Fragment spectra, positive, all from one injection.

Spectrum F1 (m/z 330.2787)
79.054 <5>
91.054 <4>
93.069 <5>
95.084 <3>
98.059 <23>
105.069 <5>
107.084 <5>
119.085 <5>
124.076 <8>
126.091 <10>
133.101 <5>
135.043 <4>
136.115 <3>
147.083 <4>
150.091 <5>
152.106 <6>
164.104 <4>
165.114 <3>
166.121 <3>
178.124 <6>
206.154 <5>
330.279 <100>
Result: A weak lead: FA 18:4 amide of pyrrolidine, C22H35NO, [M+H]+. (p = 0.80). It comes off at 519 s.
Fragment ions: 79.054 C6H7+ | 91.054 C7H7+ | 93.069 C7H9+ | 95.084 C7H11+ | 98.059 C5H8NO+ | 105.069 C8H9+ | 119.085 C9H11+ | 124.076 C7H10NO+ | 126.091 C7H12NO+ | 133.101 C10H13+ (C12H23NO lost) | 150.091 C9H12NO+ (C13H24 lost) | 152.106 C9H14NO+ (C13H22 lost) | 165.114 C10H15NO+• | 166.121 C10H16NO+ (C12H20 lost) | 206.154 C13H20NO+ (C9H16 lost) | 330.279 C22H36NO+ (precursor)

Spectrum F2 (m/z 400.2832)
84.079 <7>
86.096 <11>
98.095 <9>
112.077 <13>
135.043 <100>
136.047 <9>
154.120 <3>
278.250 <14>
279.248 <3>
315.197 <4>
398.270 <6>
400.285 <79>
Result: Candidate ion formulas, none certain: C25H38NO3+ (41% of fragment height). Small ions: 86.096 C5H12N+. It comes off at 521 s.

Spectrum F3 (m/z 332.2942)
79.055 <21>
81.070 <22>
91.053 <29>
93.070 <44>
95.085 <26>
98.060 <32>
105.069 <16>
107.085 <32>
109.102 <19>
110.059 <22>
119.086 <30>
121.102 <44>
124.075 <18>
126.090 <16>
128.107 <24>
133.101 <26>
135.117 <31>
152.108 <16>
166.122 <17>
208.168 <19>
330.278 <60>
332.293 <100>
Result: C22H38NO+; most likely C22H37NO as [M+H]+. No structure assigned. (p = 0.77). It comes off at 522 s.
Fragment ions: 79.055 C6H7+ | 81.070 C6H9+ | 91.053 C7H7+ | 93.070 C7H9+ | 95.085 C7H11+ | 98.060 C5H8NO+ | 105.069 C8H9+ | 107.085 C8H11+ | 110.059 C6H8NO+ | 119.086 C9H11+ | 124.075 C7H10NO+ | 126.090 C7H12NO+ | 128.107 C7H14NO+ | 133.101 C10H13+ (C12H25NO lost) | 166.122 C10H16NO+ (C12H22 lost) | 208.168 C13H22NO+ (C9H16 lost) | 332.293 C22H38NO+ (precursor)

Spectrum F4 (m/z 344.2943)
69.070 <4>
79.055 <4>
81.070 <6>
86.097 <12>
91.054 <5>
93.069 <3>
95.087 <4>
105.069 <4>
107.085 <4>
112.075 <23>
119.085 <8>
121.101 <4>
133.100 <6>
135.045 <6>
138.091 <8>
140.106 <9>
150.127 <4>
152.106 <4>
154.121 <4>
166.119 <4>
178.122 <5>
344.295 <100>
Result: A weak lead: FA 18:4 amide of piperidine, C23H37NO, [M+H]+. (p = 0.65). It comes off at 542 s.
Fragment ions: 69.070 C5H9+ | 79.055 C6H7+ | 81.070 C6H9+ | 86.097 C5H12N+ | 91.054 C7H7+ | 93.069 C7H9+ | 105.069 C8H9+ | 107.085 C8H11+ | 112.075 C6H10NO+ | 119.085 C9H11+ | 121.101 C9H13+ | 133.100 C10H13+ | 138.091 C8H12NO+ | 140.106 C8H14NO+ | 150.127 C10H16N+ (C13H22O lost) | 152.106 C9H14NO+ (C14H24 lost) | 178.122 C11H16NO+ (C12H22 lost) | 344.295 C23H38NO+ (precursor)

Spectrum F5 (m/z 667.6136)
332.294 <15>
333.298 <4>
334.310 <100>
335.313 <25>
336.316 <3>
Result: The ion at 334.310 would be the monomer if this is a proton-bound dimer. Candidate ion formulas, none certain: C44H79N2O2+ (62% of fragment height). It comes off at 545 s.

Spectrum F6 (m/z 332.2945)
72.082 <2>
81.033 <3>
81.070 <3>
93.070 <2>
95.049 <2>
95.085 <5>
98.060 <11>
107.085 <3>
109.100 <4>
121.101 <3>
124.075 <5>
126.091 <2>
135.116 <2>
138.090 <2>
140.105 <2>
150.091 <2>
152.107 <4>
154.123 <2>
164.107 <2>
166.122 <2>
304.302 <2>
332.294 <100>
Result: Probably FA 18:3 amide of pyrrolidine, C22H37NO, as [M+H]+. (p = 0.73). It comes off at 548 s.
Fragment ions: 81.033 C5H5O+ | 81.070 C6H9+ | 93.070 C7H9+ | 95.049 C6H7O+ | 95.085 C7H11+ | 98.060 C5H8NO+ | 107.085 C8H11+ | 109.100 C8H13+ | 121.101 C9H13+ | 124.075 C7H10NO+ | 126.091 C7H12NO+ | 135.116 C10H15+ (C12H23NO lost) | 138.090 C8H12NO+ (C14H26 lost) | 150.091 C9H12NO+ (C13H26 lost) | 152.107 C9H14NO+ (C13H24 lost) | 154.123 C9H16NO+ (C13H22 lost) | 166.122 C10H16NO+ (C12H22 lost) | 332.294 C22H38NO+ (precursor)

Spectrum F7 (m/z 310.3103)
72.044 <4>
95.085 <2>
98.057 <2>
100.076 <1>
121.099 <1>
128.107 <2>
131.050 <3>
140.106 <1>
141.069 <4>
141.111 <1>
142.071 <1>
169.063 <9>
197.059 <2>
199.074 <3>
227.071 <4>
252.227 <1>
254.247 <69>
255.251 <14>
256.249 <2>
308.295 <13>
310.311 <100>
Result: C20H40NO+; most likely C20H39NO as [M+H]+. No structure assigned. (p = 0.84). It comes off at 548 s.
Fragment ions: 72.044 C3H6NO+ | 254.247 C16H32NO+ (C4H8 lost) | 310.311 C20H40NO+ (precursor)

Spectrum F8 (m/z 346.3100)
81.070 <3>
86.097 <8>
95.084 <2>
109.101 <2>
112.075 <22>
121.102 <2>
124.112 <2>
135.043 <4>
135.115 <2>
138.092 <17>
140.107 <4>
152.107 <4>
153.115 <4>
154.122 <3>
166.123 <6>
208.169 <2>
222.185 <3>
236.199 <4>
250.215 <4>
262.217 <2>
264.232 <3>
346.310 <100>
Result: A weak lead: FA 18:3 amide of piperidine, C23H39NO, [M+H]+. (p = 0.75). It comes off at 553 s.
Fragment ions: 81.070 C6H9+ | 95.084 C7H11+ | 109.101 C8H13+ | 112.075 C6H10NO+ | 124.112 C8H14N+ | 135.115 C10H15+ | 140.107 C8H14NO+ | 154.122 C9H16NO+ (C14H24 lost) | 166.123 C10H16NO+ (C13H24 lost) | 208.169 C13H22NO+ (C10H18 lost) | 222.185 C14H24NO+ (C9H16 lost) | 236.199 C15H26NO+ (C8H14 lost) | 250.215 C16H28NO+ (C7H12 lost) | 264.232 C17H30NO+ (C6H10 lost) | 346.310 C23H40NO+ (precursor)

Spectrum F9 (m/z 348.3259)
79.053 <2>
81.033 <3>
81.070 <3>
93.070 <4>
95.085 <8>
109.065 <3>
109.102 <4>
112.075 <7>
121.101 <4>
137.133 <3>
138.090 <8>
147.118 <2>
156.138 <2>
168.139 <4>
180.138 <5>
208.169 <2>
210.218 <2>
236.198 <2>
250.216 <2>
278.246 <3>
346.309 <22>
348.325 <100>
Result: Ion formula probably C23H42NO+. (p = 0.80). It comes off at 558 s.
Fragment ions: 81.033 C5H5O+ | 81.070 C6H9+ | 93.070 C7H9+ | 95.085 C7H11+ | 109.065 C7H9O+ | 112.075 C6H10NO+ | 121.101 C9H13+ | 138.090 C8H12NO+ | 156.138 C9H18NO+ (C14H24 lost) | 180.138 C11H18NO+ (C12H24 lost) | 208.169 C13H22NO+ (C10H20 lost) | 250.216 C16H28NO+ (C7H14 lost) | 278.246 C18H32NO+ (C5H10 lost) | 348.325 C23H42NO+ (precursor)

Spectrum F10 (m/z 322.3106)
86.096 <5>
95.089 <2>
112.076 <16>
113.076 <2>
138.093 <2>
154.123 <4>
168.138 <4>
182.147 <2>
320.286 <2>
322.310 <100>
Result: A weak lead: FA 16:1 amide of piperidine, C21H39NO, [M+H]+. (p = 0.63). It comes off at 571 s.
Fragment ions: 86.096 C5H12N+ | 112.076 C6H10NO+ | 154.123 C9H16NO+ (C12H24 lost) | 168.138 C10H18NO+ (C11H22 lost) | 322.310 C21H40NO+ (precursor)

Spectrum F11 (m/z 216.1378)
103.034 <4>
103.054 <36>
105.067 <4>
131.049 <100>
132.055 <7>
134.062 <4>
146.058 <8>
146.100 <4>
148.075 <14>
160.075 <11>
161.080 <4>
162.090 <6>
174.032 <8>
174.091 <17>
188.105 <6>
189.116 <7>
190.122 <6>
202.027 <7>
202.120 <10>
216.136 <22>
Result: C14H18NO+; most likely C14H17NO as [M+H]+. No structure assigned. (p = 0.87). It comes off at 579 s.
Fragment ions: 103.054 C8H7+ (C6H11NO lost) | 131.049 C9H7O+ (C5H11N lost) | 148.075 C9H10NO+ (C5H8 lost) | 160.075 C10H10NO+ (C4H8 lost) | 162.090 C10H12NO+ (C4H6 lost) | 174.091 C11H12NO+ (C3H6 lost) | 188.105 C12H14NO+ (C2H4 lost) | 190.122 C12H16NO+ (C2H2 lost) | 216.136 C14H18NO+ (precursor)
Chance of each structure for C14H17NO [M+H]+: N-cyclopentyl-3-phenylprop-2-enamide, O=C(C=Cc1ccccc1)NC1CCCC1, p=4% | CC=CCCNC(=O)C=Cc1ccccc1 (in silico), p=3% | CC(C)=CCNC(=O)C=Cc1ccccc1 (in silico), p=3% | not listed, p=90%

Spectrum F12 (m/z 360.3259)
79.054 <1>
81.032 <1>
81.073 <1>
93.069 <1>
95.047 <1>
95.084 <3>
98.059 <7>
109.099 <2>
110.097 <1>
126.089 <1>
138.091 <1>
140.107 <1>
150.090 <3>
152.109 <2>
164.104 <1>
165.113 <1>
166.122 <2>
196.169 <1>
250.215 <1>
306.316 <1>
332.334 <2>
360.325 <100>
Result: Small ions: 140.107 C8H14NO+, 138.091 C8H12NO+, 110.097 C7H12N+, 93.069 C7H9+, 79.054 C6H7+. It comes off at 582 s.

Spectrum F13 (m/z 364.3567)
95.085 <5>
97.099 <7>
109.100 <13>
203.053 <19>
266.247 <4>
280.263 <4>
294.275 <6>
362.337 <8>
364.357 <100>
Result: Small ions: 109.100 C8H13+, 95.085 C7H11+. It comes off at 587 s.

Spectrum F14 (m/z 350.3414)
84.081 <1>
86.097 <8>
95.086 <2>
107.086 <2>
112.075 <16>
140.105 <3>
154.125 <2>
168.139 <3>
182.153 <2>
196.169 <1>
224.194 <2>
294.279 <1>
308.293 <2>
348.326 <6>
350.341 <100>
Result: Probably FA 18:1 amide of piperidine, C23H43NO, as [M+H]+. (p = 0.83). It comes off at 592 s.
Fragment ions: 84.081 C5H10N+ | 86.097 C5H12N+ | 95.086 C7H11+ | 107.086 C8H11+ | 112.075 C6H10NO+ | 182.153 C11H20NO+ (C12H24 lost) | 196.169 C12H22NO+ (C11H22 lost) | 294.279 C19H36NO+ (C4H8 lost) | 308.293 C20H38NO+ (C3H6 lost) | 350.341 C23H44NO+ (precursor)

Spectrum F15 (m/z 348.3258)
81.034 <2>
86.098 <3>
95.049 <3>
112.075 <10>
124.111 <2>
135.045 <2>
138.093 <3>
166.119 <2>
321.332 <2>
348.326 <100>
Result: Candidate ion formulas, none certain: C23H42NO+ (51% of fragment height). If right, neutral C23H41NO, [M+H]+. If C23H42NO+: peaks explained: 124.111 C8H14N+, 112.075 C6H10NO+, 95.049 C6H7O+, 81.034 C5H5O+. It comes off at 595 s.

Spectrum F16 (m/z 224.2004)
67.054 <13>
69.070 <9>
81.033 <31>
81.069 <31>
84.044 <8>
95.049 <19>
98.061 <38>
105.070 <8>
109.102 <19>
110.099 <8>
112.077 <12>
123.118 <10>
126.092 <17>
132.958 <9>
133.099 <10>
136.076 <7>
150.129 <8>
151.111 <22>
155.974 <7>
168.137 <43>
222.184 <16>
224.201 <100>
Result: Probably FA 10:2 amide of isobutylamine, C14H25NO, as [M+H]+. (p = 0.89). It comes off at 603 s.
Fragment ions: 67.054 C5H7+ (C9H19NO lost) | 69.070 C5H9+ (C9H17NO lost) | 81.033 C5H5O+ (C9H21N lost) | 81.069 C6H9+ (C8H17NO lost) | 84.044 C4H6NO+ (C10H20 lost) | 95.049 C6H7O+ (C8H19N lost) | 105.070 C8H9+ (C6H17NO lost) | 126.092 C7H12NO+ (C7H14 lost) | 151.111 C10H15O+ (C4H11N lost) | 168.137 C10H18NO+ (C4H8 lost) | 224.201 C14H26NO+ (precursor)

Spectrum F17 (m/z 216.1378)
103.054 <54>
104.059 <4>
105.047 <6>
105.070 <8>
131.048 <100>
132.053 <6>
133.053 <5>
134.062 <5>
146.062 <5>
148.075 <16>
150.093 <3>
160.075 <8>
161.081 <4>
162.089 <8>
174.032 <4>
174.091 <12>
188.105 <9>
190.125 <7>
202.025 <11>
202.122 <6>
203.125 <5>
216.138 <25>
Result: C14H18NO+; most likely C14H17NO as [M+H]+. No structure assigned. (p = 0.87). It comes off at 611 s.
Fragment ions: 103.054 C8H7+ (C6H11NO lost) | 105.070 C8H9+ (C6H9NO lost) | 131.048 C9H7O+ (C5H11N lost) | 148.075 C9H10NO+ (C5H8 lost) | 160.075 C10H10NO+ (C4H8 lost) | 174.091 C11H12NO+ (C3H6 lost) | 188.105 C12H14NO+ (C2H4 lost) | 202.122 C13H16NO+ (CH2 lost) | 216.138 C14H18NO+ (precursor)
Chance of each structure for C14H17NO [M+H]+: N-cyclopentyl-3-phenylprop-2-enamide, O=C(C=Cc1ccccc1)NC1CCCC1, p=4% | CC=CCCNC(=O)C=Cc1ccccc1 (in silico), p=3% | CC(C)=CCNC(=O)C=Cc1ccccc1 (in silico), p=3% | not listed, p=90%

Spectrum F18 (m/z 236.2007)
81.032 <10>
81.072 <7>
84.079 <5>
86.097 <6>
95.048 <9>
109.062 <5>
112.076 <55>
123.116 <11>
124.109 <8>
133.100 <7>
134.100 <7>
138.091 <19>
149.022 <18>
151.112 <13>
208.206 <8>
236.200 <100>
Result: Mass differences fit CO to 208.206. Small ions: 138.091 C8H12NO+, 133.100 C10H13+, 123.116 C9H15+. It comes off at 624 s.

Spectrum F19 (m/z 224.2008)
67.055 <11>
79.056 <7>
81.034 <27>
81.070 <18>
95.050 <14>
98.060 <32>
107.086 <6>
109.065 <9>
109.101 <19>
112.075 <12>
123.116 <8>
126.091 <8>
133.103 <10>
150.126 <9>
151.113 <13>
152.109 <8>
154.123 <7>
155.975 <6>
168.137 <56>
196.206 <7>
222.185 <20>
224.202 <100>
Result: Candidate ion formulas, none certain: C14H26NO+ (78% of fragment height). If C14H26NO+: fragment formulas: 196.206 C13H26N+, 168.137 C10H18NO+, 154.123 C9H16NO+, 150.126 C10H16N+, 126.091 C7H12NO+, 123.116 C9H15+, 112.075 C6H10NO+, 109.101 C8H13+, 109.065 C7H9O+, 107.086 C8H11+, 98.060 C5H8NO+, 81.070 C6H9+, 81.034 C5H5O+, 67.055 C5H7+. Mass differences fit CO to 196.206. It comes off at 634 s.

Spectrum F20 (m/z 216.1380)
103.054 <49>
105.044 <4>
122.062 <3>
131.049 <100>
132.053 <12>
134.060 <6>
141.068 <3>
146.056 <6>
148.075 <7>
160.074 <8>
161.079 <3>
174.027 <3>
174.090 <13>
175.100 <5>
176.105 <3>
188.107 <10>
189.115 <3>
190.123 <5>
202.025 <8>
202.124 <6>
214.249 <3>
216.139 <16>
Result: C14H18NO+; most likely C14H17NO as [M+H]+. No structure assigned. (p = 0.87). It comes off at 641 s.
Fragment ions: 103.054 C8H7+ (C6H11NO lost) | 131.049 C9H7O+ (C5H11N lost) | 134.060 C8H8NO+ (C6H10 lost) | 148.075 C9H10NO+ (C5H8 lost) | 160.074 C10H10NO+ (C4H8 lost) | 174.090 C11H12NO+ (C3H6 lost) | 188.107 C12H14NO+ (C2H4 lost) | 190.123 C12H16NO+ (C2H2 lost) | 216.139 C14H18NO+ (precursor)
Chance of each structure for C14H17NO [M+H]+: N-cyclopentyl-3-phenylprop-2-enamide, O=C(C=Cc1ccccc1)NC1CCCC1, p=4% | CC=CCCNC(=O)C=Cc1ccccc1 (in silico), p=3% | CC(C)=CCNC(=O)C=Cc1ccccc1 (in silico), p=3% | not listed, p=90%

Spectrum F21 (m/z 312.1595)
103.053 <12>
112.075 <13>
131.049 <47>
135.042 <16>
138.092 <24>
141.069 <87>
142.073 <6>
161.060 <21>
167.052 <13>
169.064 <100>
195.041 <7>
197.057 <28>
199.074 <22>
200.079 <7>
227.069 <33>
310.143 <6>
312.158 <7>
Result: Tentatively Piperettine, O=C(C=CC=CC=Cc1ccc2c(c1)OCO2)N1CCCCC1 (C19H21NO3, [M+H]+). Class: Benzodioxoles. (p = 0.70). It comes off at 652 s.
Fragment ions: 103.053 C8H7+ | 112.075 C6H10NO+ | 131.049 C9H7O+ (C10H15NO2 lost) | 141.069 C11H9+ (C8H13NO3 lost) | 161.060 C10H9O2+ (C9H13NO lost) | 169.064 C12H9O+ (C7H13NO2 lost) | 199.074 C13H11O2+ (C6H11NO lost) | 227.069 C14H11O3+ (C5H11N lost) | 312.158 C19H22NO3+ (precursor)
Chance of each structure for C19H21NO3 [M+H]+: Piperettine, O=C(C=CC=CC=Cc1ccc2c(c1)OCO2)N1CCCCC1, p=70% | not listed, p=30%

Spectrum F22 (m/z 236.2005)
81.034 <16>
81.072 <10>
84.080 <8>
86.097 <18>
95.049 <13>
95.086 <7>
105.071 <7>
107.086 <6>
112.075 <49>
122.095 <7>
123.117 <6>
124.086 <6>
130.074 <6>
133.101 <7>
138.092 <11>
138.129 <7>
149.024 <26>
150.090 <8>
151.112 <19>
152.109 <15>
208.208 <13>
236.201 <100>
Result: Small ions: 133.101 C10H13+, 123.117 C9H15+, 112.075 C6H10NO+, 107.086 C8H11+, 95.086 C7H11+, 95.049 C6H7O+, 84.080 C5H10N+, 81.034 C5H5O+. Possible markers: 84.080 (lysine or pipecolate immonium). It comes off at 657 s.

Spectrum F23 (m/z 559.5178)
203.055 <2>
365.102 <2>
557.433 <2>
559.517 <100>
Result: Ion formula C34H68N2NaO2+; adduct and structure open. This ion alone may not settle the call. It comes off at 715 s.

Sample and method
Source given for the study: food metagenome
MS platform: maXis
Preparation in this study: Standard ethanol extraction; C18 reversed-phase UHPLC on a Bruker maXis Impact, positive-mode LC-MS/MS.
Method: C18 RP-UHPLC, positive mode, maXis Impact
Extract: ethanol
Data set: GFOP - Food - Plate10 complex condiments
